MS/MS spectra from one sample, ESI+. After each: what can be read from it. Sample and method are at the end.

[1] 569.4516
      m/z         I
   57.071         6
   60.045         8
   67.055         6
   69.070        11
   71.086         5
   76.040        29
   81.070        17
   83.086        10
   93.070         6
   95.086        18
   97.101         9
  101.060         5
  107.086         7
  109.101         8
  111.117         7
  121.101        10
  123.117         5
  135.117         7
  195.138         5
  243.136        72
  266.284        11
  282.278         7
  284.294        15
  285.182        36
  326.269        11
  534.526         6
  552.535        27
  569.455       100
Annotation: Fragments with one fitting formula: 123.117 C9H15+, 111.117 C8H15+, 109.101 C8H13+, 107.086 C8H11+, 101.060 C5H9O2+, 97.101 C7H13+, 95.086 C7H11+, 93.070 C7H9+, 83.086 C6H11+, 81.070 C6H9+, 76.040 C2H6NO2+, 71.086 C5H11+, 69.070 C5H9+, 67.055 C5H7+, 60.045 C2H6NO+, 57.071 C4H9+. No formula scored well. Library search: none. Retention time: 7.4 min.

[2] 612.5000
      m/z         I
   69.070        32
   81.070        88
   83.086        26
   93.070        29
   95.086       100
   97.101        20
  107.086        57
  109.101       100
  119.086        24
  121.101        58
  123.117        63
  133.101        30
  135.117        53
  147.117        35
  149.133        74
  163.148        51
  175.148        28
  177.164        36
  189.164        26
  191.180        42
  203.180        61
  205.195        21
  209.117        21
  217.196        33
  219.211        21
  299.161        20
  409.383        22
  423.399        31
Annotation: Ranked ion formulas (unconfirmed): C39H66NO4+ (100% of fragment height). Top candidate: [M+NH4]+ of C39H62O4. Assuming C39H66NO4+: main product ions: 423.399 C31H51+, 409.383 C30H49+, 219.211 C16H27+, 217.196 C16H25+, 209.117 C12H17O3+, 205.195 C15H25+, 203.180 C15H23+, 191.180 C14H23+, 189.164 C14H21+, 177.164 C13H21+, 175.148 C13H19+, 163.148 C12H19+, 149.133 C11H17+, 123.117 C9H15+, 119.086 C9H11+, 109.101 C8H13+, 107.086 C8H11+, 97.101 C7H13+, 95.086 C7H11+, 93.070 C7H9+, 83.086 C6H11+, 81.070 C6H9+, 69.070 C5H9+. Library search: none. Retention time: 7.4 min.

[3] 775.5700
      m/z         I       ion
   81.070         6   C6H9+
   86.097        11 C5H12N+
   95.085         5  C7H11+
  184.073       100 C5H15NO4P+
  185.077         8
  775.573        12 C45H80N2O6P+ (precursor)
Annotation: Tentative composition C45H80N2O6P+. This scan alone may not settle the call. Estimated probability 0.71. Retention time: 7.4 min.

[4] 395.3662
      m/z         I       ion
   57.070        30   C4H9+
   67.055        16   C5H7+
   69.070        28   C5H9+
   71.086        29  C5H11+
   81.070        67   C6H9+
   83.086        26  C6H11+
   85.101        24  C6H13+
   93.070        20   C7H9+
   95.086        47  C7H11+
   97.101        24  C7H13+
  105.070        23   C8H9+
  107.086        20  C8H11+
  109.101        27  C8H13+
  111.117        18  C8H15+
  119.086        16  C9H11+
  121.101        14
  123.117        14  C9H15+
  131.086        16 C10H11+
  133.101        46
  135.117        12
  145.101        67 C11H13+
  147.117        38
  157.102        13 C12H13+
  159.117        59 C12H15+
  161.133        14 C12H17+
  173.133        23 C13H17+
  199.148        11 C15H19+
  395.368       100 C29H47+ (precursor)
Annotation: C29H47+; most likely C29H50O2 as [M+H-2H2O]+. No structure assigned. Class: Steroids and steroid derivatives. Estimated probability 0.86. Retention time: 7.4 min.

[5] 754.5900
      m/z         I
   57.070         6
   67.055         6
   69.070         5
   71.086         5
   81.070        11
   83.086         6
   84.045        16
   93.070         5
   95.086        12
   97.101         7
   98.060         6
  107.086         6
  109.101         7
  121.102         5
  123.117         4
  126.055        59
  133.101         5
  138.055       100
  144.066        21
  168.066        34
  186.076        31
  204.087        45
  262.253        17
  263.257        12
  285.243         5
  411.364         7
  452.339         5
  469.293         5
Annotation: Fragments with one fitting formula: 168.066 C8H10NO3+, 144.066 C6H10NO3+, 138.055 C7H8NO2+, 126.055 C6H8NO2+, 109.101 C8H13+, 107.086 C8H11+, 98.060 C5H8NO+, 97.101 C7H13+, 95.086 C7H11+, 93.070 C7H9+, 84.045 C4H6NO+, 83.086 C6H11+, 81.070 C6H9+, 71.086 C5H11+, 67.055 C5H7+, 57.070 C4H9+. No formula scored well. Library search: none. Retention time: 7.4 min.

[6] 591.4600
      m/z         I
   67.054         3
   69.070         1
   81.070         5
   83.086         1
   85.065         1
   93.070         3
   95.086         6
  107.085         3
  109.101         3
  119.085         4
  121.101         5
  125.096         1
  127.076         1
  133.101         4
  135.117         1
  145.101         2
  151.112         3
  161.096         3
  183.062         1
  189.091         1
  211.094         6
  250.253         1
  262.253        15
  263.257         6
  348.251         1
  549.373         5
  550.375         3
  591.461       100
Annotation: Fragments with one fitting formula: 145.101 C11H13+, 127.076 C7H11O2+, 119.085 C9H11+, 109.101 C8H13+, 107.085 C8H11+, 95.086 C7H11+, 93.070 C7H9+, 83.086 C6H11+, 81.070 C6H9+, 69.070 C5H9+, 67.054 C5H7+. No formula scored well. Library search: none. Retention time: 7.4 min.

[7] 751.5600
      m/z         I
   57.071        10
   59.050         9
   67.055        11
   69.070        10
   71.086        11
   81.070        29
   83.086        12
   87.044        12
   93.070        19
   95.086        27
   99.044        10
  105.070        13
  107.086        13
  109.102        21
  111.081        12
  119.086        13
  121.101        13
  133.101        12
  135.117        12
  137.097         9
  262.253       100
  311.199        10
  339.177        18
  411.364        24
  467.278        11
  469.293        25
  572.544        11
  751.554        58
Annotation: Fragments with one fitting formula: 137.097 C9H13O+, 119.086 C9H11+, 111.081 C7H11O+, 109.102 C8H13+, 107.086 C8H11+, 105.070 C8H9+, 99.044 C5H7O2+, 95.086 C7H11+, 93.070 C7H9+, 87.044 C4H7O2+, 83.086 C6H11+, 81.070 C6H9+, 71.086 C5H11+, 69.070 C5H9+, 67.055 C5H7+, 59.050 C3H7O+, 57.071 C4H9+. No formula scored well. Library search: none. Retention time: 7.4 min.

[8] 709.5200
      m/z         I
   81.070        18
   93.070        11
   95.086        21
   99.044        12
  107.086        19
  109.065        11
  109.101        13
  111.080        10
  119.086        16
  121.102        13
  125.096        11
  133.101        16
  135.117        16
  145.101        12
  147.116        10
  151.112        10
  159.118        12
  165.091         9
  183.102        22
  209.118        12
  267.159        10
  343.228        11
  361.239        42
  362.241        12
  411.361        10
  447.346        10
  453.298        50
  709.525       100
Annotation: Fragments with one fitting formula: 145.101 C11H13+, 119.086 C9H11+, 109.101 C8H13+, 107.086 C8H11+, 95.086 C7H11+, 93.070 C7H9+, 81.070 C6H9+. Ranked ion formulas (unconfirmed): C48H69O4+ (91% of fragment height). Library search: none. Retention time: 7.4 min.

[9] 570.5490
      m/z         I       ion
   55.055        14   C4H7+
   60.045        39 C2H6NO+
   67.055        20   C5H7+
   69.070        20   C5H9+
   81.070        50   C6H9+
   83.086        22  C6H11+
   85.065        21  C5H9O+
   93.070        14   C7H9+
   95.086        35  C7H11+
   97.101        19  C7H13+
  101.060        50 C5H9O2+
  107.086        12  C8H11+
  109.101        20  C8H13+
  121.101        12
  135.117        17
  149.133        22 C11H17+
  151.112        19 C10H15O+
  159.117        35 C12H15+
  177.127        16 C12H17O+
  195.138        48 C12H19O2+
  243.136        12
  254.284        13 C17H36N+
  266.284        49 C18H36N+
  268.263        15 C17H34NO+
  284.295        75 C18H38NO+
  534.525        24 C35H68NO2+ (2 H2O lost)
  552.536       100 C35H70NO3+ (H2O lost)
  570.546        12 C35H72NO4+ (precursor)
Annotation: C35H72NO4+; most likely C35H71NO4 as [M+H]+. No structure assigned. This scan alone may not settle the call. Estimated probability 0.79. Retention time: 7.5 min.

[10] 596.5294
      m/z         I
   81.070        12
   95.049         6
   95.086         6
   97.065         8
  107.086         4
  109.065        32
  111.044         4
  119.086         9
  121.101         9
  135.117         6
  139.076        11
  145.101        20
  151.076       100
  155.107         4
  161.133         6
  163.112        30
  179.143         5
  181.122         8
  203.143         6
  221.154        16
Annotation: Fragments with one fitting formula: 163.112 C11H15O+, 161.133 C12H17+, 145.101 C11H13+, 119.086 C9H11+, 109.065 C7H9O+, 97.065 C6H9O+, 95.086 C7H11+, 95.049 C6H7O+, 81.070 C6H9+. No formula scored well. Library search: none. Retention time: 7.5 min.

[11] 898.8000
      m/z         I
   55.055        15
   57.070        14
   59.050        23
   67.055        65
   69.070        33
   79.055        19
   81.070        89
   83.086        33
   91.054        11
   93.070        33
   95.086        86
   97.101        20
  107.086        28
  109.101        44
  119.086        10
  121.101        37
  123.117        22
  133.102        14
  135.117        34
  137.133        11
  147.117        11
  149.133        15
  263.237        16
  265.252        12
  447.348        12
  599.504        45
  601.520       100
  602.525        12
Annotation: Fragments with one fitting formula: 149.133 C11H17+, 137.133 C10H17+, 123.117 C9H15+, 119.086 C9H11+, 109.101 C8H13+, 107.086 C8H11+, 97.101 C7H13+, 95.086 C7H11+, 93.070 C7H9+, 91.054 C7H7+, 83.086 C6H11+, 81.070 C6H9+, 79.055 C6H7+, 69.070 C5H9+, 67.055 C5H7+, 59.050 C3H7O+, 57.070 C4H9+, 55.055 C4H7+. No formula scored well. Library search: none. Retention time: 7.5 min.

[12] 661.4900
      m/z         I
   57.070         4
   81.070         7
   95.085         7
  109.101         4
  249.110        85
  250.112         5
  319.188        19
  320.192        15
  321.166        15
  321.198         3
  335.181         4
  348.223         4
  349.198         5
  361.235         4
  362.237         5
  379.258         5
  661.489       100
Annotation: Fragments with one fitting formula: 95.085 C7H11+, 81.070 C6H9+. No formula scored well. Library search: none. Retention time: 7.5 min.

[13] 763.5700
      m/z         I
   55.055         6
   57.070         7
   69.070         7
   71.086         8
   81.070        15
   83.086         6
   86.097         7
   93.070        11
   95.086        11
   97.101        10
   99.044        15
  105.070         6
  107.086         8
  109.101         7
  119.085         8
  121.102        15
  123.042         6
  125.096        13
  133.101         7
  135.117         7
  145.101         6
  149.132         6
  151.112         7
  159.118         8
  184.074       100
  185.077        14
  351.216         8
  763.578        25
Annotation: Fragments with one fitting formula: 159.118 C12H15+, 151.112 C10H15O+, 149.132 C11H17+, 145.101 C11H13+, 119.085 C9H11+, 109.101 C8H13+, 107.086 C8H11+, 105.070 C8H9+, 99.044 C5H7O2+, 97.101 C7H13+, 95.086 C7H11+, 93.070 C7H9+, 86.097 C5H12N+, 83.086 C6H11+, 81.070 C6H9+, 71.086 C5H11+, 69.070 C5H9+, 57.070 C4H9+, 55.055 C4H7+. No formula scored well. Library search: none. Retention time: 7.5 min.

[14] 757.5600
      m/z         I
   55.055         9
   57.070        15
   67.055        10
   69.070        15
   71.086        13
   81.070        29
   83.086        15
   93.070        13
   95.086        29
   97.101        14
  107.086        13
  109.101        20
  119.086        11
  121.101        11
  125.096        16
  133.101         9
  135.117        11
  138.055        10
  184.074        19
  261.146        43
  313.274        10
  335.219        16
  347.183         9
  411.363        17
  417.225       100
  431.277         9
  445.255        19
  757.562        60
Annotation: Fragments with one fitting formula: 119.086 C9H11+, 109.101 C8H13+, 107.086 C8H11+, 97.101 C7H13+, 95.086 C7H11+, 93.070 C7H9+, 83.086 C6H11+, 81.070 C6H9+, 71.086 C5H11+, 69.070 C5H9+, 67.055 C5H7+, 57.070 C4H9+, 55.055 C4H7+. Ranked ion formulas (unconfirmed): C44H78NaO8+ (100% of fragment height). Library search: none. Retention time: 7.5 min.

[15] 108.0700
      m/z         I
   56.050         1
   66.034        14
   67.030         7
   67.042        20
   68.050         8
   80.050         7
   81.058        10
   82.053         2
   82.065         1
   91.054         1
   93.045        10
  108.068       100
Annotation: Fragments with one fitting formula: 93.045 C5H5N2+, 80.050 C5H6N+, 68.050 C4H6N+, 67.030 C3H3N2+, 66.034 C4H4N+. No formula scored well. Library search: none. Retention time: 7.5 min.

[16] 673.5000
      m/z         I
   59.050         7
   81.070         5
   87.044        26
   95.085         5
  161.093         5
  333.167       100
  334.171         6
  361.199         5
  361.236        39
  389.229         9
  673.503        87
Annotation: Fragments with one fitting formula: 95.085 C7H11+, 87.044 C4H7O2+, 81.070 C6H9+, 59.050 C3H7O+. No formula scored well. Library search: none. Retention time: 7.5 min.

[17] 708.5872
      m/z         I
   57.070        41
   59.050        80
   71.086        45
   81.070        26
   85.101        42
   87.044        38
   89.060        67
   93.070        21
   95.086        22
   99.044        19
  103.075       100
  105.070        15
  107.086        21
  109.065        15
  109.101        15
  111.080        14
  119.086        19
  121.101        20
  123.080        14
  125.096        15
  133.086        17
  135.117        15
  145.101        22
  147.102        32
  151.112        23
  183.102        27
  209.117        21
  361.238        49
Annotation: Fragments with one fitting formula: 151.112 C10H15O+, 147.102 C7H15O3+, 145.101 C11H13+, 119.086 C9H11+, 109.101 C8H13+, 109.065 C7H9O+, 107.086 C8H11+, 105.070 C8H9+, 103.075 C5H11O2+, 99.044 C5H7O2+, 95.086 C7H11+, 93.070 C7H9+, 89.060 C4H9O2+, 87.044 C4H7O2+, 85.101 C6H13+, 81.070 C6H9+, 71.086 C5H11+, 59.050 C3H7O+, 57.070 C4H9+. No formula scored well. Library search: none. Retention time: 7.5 min.

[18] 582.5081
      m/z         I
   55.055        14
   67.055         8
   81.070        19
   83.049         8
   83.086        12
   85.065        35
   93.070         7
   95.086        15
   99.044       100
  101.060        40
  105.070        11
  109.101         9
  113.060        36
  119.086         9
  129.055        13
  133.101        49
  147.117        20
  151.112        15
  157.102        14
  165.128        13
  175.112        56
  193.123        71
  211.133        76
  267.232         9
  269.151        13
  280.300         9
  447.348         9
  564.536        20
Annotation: Ranked ion formulas (unconfirmed): C35H68NO5+ (92% of fragment height). Top candidate: [M+NH4]+ of C35H64O5. Assuming C35H68NO5+: fragments: 280.300 C19H38N+, 267.232 C17H31O2+, 211.133 C12H19O3+, 193.123 C12H17O2+, 175.112 C12H15O+, 165.128 C11H17O+, 157.102 C12H13+, 151.112 C10H15O+, 129.055 C6H9O3+, 119.086 C9H11+, 113.060 C6H9O2+, 109.101 C8H13+, 105.070 C8H9+, 101.060 C5H9O2+, 99.044 C5H7O2+, 95.086 C7H11+, 93.070 C7H9+, 85.065 C5H9O+, 83.086 C6H11+, 83.049 C5H7O+, 81.070 C6H9+, 67.055 C5H7+, 55.055 C4H7+. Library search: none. Retention time: 7.5 min.

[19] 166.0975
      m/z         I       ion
   83.061        17 C4H7N2+ (C4H5NO lost)
  107.060         7 C6H7N2+ (C2H5NO lost)
  122.071        41 C6H8N3+ (C2H4O lost)
  124.087       100 C6H10N3+ (C2H2O lost)
  125.082        76
  138.103         4 C7H12N3+ (CO lost)
  148.087         8 C8H10N3+ (H2O lost)
  166.098        33 C8H12N3O+ (precursor)
Annotation: C8H12N3O+; most likely C8H11N3O as [M+H]+. No structure assigned. Estimated probability 0.88. Retention time: 7.5 min.
Possible structures for C8H11N3O [M+H]+ (probability): N-[(2-methylpyrimidin-4-yl)methyl]acetamide, CC(=O)NCc1ccnc(C)n1: 0.05; CC(=O)Cc1cnc(C)nc1N (in silico): 0.05; Cc1ncc(CCC=O)c(N)n1 (in silico): 0.03; not listed: 0.87

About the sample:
Source: Homo sapiens
Acquired on: Q Exactive
Extract: ethanol-water (9:1)
Method: C18 positive ESI, Q Exactive
Clinical group: healthy
Material: oral cavity
Data set: Amerindians UrbanizationGradient
